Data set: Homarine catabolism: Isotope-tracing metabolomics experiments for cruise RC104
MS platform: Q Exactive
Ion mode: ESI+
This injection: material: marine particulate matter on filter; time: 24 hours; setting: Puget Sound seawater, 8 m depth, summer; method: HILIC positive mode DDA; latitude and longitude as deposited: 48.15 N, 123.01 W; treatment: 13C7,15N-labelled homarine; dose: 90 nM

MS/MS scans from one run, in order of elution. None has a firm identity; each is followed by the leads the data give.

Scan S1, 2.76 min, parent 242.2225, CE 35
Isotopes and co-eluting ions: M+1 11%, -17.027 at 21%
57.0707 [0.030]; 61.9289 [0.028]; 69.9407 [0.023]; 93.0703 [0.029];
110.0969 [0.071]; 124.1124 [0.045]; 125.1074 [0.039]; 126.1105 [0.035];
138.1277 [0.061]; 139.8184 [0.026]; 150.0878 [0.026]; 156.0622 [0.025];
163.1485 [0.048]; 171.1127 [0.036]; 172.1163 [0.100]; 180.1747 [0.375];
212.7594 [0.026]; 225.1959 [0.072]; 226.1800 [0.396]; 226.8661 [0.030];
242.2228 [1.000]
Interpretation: Neutral losses: NH3 to 225.1959. By mass alone: 138.1277 C9H16N+, 125.1074 C7H13N2+, 124.1124 C8H14N+, 110.0969 C7H12N+.

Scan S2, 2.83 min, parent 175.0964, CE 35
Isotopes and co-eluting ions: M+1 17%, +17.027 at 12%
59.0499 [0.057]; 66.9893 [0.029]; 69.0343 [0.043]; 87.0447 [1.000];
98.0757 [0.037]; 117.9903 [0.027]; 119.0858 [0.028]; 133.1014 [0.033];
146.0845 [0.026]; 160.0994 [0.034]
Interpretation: C8H15O4+; most likely C8H14O4 as [M+H]+. No structure assigned.
Peak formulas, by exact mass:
59.0499 = C3H7O+
69.0343 = C4H5O+
87.0447 = C4H7O2+ (C4H8O2 lost)

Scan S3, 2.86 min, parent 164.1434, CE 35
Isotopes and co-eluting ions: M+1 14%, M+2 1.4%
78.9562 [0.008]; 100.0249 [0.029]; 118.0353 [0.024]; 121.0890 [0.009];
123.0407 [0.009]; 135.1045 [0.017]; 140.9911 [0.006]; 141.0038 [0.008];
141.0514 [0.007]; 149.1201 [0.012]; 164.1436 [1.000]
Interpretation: Ion formula probably C11H18N+.

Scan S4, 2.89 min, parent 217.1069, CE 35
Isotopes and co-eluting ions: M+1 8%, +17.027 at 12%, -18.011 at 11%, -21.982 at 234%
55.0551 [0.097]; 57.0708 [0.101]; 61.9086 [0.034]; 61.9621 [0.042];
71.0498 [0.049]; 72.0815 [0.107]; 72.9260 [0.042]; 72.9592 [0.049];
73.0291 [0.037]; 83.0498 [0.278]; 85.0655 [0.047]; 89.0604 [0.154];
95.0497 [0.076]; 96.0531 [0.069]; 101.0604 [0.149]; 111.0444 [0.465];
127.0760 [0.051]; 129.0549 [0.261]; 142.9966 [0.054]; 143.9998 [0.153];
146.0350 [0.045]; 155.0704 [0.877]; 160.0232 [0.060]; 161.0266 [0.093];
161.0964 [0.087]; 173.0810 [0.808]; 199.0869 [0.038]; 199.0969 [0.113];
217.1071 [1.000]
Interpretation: Tentatively Lactone G (AA-DEG), O=C1CCCCC(=O)OCCOCCO1 (C10H16O5, [M+H]+).
Peak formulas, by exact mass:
55.0551 = C4H7+
57.0708 = C4H9+
71.0498 = C4H7O+
73.0291 = C3H5O2+
83.0498 = C5H7O+
85.0655 = C5H9O+
89.0604 = C4H9O2+
95.0497 = C6H7O+
101.0604 = C5H9O2+
111.0444 = C6H7O2+
127.0760 = C7H11O2+ (C3H6O3 lost)
129.0549 = C6H9O3+ (C4H8O2 lost)
155.0704 = C8H11O3+ (C2H6O2 lost)
173.0810 = C8H13O4+ (C2H4O lost)
199.0969 = C10H15O4+ (H2O lost)
217.1071 = C10H17O5+ (precursor)
Candidates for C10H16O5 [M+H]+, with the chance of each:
Lactone G (AA-DEG), O=C1CCCCC(=O)OCCOCCO1 60%
something else 40%

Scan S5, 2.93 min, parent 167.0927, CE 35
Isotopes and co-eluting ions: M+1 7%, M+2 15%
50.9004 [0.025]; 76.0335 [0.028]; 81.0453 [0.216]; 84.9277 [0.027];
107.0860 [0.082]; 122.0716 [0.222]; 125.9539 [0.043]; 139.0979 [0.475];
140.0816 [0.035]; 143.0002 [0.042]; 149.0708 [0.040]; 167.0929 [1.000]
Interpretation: Tentatively 4-amino-5-formamidomethyl-2-methylpyrimidine, Cc1ncc(CNC=O)c(N)n1 (C7H10N4O, [M+H]+). Likely class: Diazines.
Peak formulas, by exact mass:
81.0453 = C4H5N2+ (C3H6N2O lost)
122.0716 = C6H8N3+ (CH3NO lost)
139.0979 = C6H11N4+ (CO lost)
140.0816 = C6H10N3O+ (HCN lost)
167.0929 = C7H11N4O+ (precursor)
Candidates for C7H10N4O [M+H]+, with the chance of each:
4-amino-5-formamidomethyl-2-methylpyrimidine, Cc1ncc(CNC=O)c(N)n1 64%
N-[(Z)-3-(2-amino-1H-imidazol-5-yl)prop-2-enyl]formamide, Nc1ncc(C=CCNC=O)[nH]1 3%
something else 33%

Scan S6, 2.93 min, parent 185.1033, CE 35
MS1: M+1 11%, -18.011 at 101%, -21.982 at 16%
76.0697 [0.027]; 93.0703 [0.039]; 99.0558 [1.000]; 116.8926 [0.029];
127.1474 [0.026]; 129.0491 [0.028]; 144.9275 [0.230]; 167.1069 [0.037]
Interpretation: C7H13N4O2+; most likely C7H12N4O2 as [M+H]+. No structure assigned.
Peak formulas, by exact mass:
99.0558 = C4H7N2O+ (C3H6N2O lost)

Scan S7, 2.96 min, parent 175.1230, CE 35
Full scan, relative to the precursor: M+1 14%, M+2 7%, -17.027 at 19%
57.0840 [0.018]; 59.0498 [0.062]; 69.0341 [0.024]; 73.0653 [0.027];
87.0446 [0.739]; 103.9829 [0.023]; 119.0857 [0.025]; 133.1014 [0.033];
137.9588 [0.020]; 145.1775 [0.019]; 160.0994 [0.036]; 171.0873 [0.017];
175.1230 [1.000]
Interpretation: Ion formula C11H15N2+; adduct and structure open. This scan alone may not settle the call.

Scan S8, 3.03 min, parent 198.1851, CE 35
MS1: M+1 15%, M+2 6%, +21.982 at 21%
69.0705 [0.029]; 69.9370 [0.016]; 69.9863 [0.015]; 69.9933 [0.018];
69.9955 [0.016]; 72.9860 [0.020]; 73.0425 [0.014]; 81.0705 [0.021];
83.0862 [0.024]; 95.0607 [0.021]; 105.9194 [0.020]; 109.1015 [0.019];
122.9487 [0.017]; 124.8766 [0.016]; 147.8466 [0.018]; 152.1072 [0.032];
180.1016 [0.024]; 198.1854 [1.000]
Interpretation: Ion formula C12H24NO+; adduct and structure open. This scan alone may not settle the call.

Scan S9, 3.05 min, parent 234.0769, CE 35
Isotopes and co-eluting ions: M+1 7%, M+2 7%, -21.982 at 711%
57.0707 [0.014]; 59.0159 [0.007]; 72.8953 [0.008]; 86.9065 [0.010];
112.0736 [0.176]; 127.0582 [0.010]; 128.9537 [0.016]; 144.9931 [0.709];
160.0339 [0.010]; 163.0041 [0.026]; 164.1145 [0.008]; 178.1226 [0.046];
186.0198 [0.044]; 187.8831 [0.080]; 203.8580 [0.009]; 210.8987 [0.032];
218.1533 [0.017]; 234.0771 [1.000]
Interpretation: Tentatively C[N+](C)(CCO)CCCS(=O)(=O)[O-] (C7H17NO4S, [M+Na]+). Likely class: Organic sulfonic acids and derivatives.
Peak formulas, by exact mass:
112.0736 = C4H11NNaO+
144.9931 = C3H6NaO3S+ (C4H11NO lost)
234.0771 = C7H17NNaO4S+ (precursor)
Candidates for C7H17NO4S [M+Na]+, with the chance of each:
C[N+](C)(CCO)CCCS(=O)(=O)[O-] 54%
something else 46%

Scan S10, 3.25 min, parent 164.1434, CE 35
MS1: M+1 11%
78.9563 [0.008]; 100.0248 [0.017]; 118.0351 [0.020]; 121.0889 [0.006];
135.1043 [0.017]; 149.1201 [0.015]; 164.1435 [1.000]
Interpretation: Ion formula probably C11H18N+.

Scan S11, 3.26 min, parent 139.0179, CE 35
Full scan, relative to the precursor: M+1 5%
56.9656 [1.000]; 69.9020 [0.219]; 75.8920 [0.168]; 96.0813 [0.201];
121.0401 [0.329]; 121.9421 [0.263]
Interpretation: Likely inorganic or metal-containing ion.

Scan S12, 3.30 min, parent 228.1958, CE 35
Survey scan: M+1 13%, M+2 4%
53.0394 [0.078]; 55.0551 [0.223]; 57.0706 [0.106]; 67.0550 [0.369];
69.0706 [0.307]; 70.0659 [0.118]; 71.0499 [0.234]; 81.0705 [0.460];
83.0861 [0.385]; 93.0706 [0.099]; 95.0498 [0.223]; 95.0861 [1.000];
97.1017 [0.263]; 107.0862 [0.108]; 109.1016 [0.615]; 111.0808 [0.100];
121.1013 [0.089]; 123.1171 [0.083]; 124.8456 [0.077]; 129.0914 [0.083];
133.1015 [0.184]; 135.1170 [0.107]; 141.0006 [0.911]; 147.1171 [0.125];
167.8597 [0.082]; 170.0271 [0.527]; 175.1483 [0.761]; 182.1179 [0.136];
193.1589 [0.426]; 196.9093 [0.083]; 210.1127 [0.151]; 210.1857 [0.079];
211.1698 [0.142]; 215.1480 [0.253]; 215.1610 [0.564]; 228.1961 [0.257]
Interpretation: C13H26NO2+; most likely C13H25NO2 as [M+H]+. No structure assigned.
Peak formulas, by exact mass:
53.0394 = C4H5+
55.0551 = C4H7+
57.0706 = C4H9+
67.0550 = C5H7+
69.0706 = C5H9+
70.0659 = C4H8N+
71.0499 = C4H7O+
81.0705 = C6H9+
83.0861 = C6H11+
93.0706 = C7H9+
95.0498 = C6H7O+
95.0861 = C7H11+
97.1017 = C7H13+
107.0862 = C8H11+
109.1016 = C8H13+
111.0808 = C7H11O+
121.1013 = C9H13+
123.1171 = C9H15+
129.0914 = C7H13O2+ (C6H13N lost)
133.1015 = C10H13+ (C3H13NO2 lost)
135.1170 = C10H15+ (C3H11NO2 lost)
147.1171 = C11H15+ (C2H11NO2 lost)
175.1483 = C13H19+ (2 H2O + NH3 lost)
193.1589 = C13H21O+ (H2O + NH3 lost)
210.1857 = C13H24NO+ (H2O lost)
211.1698 = C13H23O2+ (NH3 lost)
228.1961 = C13H26NO2+ (precursor)
Candidates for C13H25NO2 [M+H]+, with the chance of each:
13-aminotridec-8-enoic acid, NCCCCC=CCCCCCCC(=O)O 33%
something else 67%

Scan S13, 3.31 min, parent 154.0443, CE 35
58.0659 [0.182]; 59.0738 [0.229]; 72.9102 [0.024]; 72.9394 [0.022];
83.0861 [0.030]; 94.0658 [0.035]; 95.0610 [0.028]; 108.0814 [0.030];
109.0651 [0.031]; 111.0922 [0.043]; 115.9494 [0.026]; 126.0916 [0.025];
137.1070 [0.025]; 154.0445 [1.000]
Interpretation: By mass alone: 109.0651 C7H9O+, 95.0610 C5H7N2+, 94.0658 C6H8N+.

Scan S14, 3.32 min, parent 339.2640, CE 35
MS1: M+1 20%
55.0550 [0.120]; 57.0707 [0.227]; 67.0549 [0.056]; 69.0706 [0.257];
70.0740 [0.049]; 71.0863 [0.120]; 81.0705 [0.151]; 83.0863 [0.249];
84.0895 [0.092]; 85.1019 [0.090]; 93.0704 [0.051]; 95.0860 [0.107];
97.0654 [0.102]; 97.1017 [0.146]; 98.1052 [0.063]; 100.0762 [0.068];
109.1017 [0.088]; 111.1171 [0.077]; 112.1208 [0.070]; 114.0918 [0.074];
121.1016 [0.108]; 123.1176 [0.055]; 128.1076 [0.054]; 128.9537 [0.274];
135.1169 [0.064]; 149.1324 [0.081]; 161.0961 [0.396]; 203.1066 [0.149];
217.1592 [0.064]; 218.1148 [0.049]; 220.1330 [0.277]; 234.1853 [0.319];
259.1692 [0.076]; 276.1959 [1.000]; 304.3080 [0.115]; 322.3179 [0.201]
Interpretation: Candidate ion formulas, none certain: C19H35N2O3+ (47% of fragment height). Top candidate: [M+H]+ of C19H34N2O3. If C19H35N2O3+: fragment formulas: 276.1959 C17H26NO2+, 234.1853 C15H24NO+, 161.0961 C11H13O+, 149.1324 C11H17+, 135.1169 C10H15+, 128.1076 C7H14NO+, 123.1176 C9H15+, 121.1016 C9H13+, 114.0918 C6H12NO+, 111.1171 C8H15+, 109.1017 C8H13+, 100.0762 C5H10NO+, 97.1017 C7H13+, 97.0654 C6H9O+, 95.0860 C7H11+, 93.0704 C7H9+, 85.1019 C6H13+, 83.0863 C6H11+, 81.0705 C6H9+, 71.0863 C5H11+, 69.0706 C5H9+, 67.0549 C5H7+, 57.0707 C4H9+, 55.0550 C4H7+.

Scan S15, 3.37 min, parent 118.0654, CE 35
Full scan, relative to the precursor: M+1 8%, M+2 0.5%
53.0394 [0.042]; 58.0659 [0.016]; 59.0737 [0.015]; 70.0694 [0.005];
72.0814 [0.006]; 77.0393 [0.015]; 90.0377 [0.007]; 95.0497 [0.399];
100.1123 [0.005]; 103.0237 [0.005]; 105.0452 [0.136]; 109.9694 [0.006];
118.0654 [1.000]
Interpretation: Ion formula probably C8H8N+.

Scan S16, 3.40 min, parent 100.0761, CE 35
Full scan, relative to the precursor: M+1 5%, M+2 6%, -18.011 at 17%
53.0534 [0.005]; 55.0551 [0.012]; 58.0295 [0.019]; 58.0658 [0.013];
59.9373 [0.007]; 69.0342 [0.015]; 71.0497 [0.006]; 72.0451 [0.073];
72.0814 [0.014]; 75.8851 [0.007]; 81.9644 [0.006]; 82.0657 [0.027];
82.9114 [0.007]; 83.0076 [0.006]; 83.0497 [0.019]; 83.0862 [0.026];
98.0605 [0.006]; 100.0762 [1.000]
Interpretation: C5H10NO+; most likely C5H9NO as [M+H]+. No structure assigned.
Peak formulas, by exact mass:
55.0551 = C4H7+ (CH3NO lost)
58.0295 = C2H4NO+ (C3H6 lost)
58.0658 = C3H8N+ (C2H2O lost)
69.0342 = C4H5O+ (CH5N lost)
71.0497 = C4H7O+ (CH3N lost)
72.0451 = C3H6NO+ (C2H4 lost)
72.0814 = C4H10N+ (CO lost)
82.0657 = C5H8N+ (H2O lost)
83.0497 = C5H7O+ (NH3 lost)
100.0762 = C5H10NO+ (precursor)
Candidates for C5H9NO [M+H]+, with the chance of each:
Butyl isocyanate, CCCCN=C=O 16%
4-ethylazetidin-2-one, CCC1CC(=O)N1 7%
something else 77%
